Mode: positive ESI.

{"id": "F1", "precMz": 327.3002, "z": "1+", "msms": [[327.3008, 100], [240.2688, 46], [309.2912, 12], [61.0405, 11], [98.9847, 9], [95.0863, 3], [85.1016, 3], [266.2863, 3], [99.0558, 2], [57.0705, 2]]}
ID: Ion C19H39N2O2+, likely [M+H]+ of C19H38N2O2; structure open. Estimated probability 0.73. Retention 18.9 min.
Peak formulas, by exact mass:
85.1016 C6H13+
95.0863 C7H11+
99.0558 C4H7N2O+
240.2688 C16H34N+ (C3H5NO2 lost)
266.2863 C18H36N+ (CH3NO2 lost)
309.2912 C19H37N2O+ (H2O lost)
327.3008 C19H39N2O2+ precursor

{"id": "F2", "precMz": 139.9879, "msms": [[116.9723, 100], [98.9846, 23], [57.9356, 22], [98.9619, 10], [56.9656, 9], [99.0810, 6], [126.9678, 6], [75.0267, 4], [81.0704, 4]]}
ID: Likely inorganic or metal-containing ion. Estimated probability 0.80. Retention 19.0 min.

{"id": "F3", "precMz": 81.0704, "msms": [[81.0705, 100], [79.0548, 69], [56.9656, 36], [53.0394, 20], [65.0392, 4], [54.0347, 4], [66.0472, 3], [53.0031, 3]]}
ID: Precursor loses C2H4 to 53.0394. By mass alone: 79.0548 C6H7+, 65.0392 C5H5+. No formula scored well. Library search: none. Retention 19.1 min.

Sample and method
Organism: Caenorhabditis elegans
Instrument: Q Exactive HF
Method: MS2 acquisition: top5
Genotype: glo-1 null mutant
Material: spent medium (exo-metabolome)
Title: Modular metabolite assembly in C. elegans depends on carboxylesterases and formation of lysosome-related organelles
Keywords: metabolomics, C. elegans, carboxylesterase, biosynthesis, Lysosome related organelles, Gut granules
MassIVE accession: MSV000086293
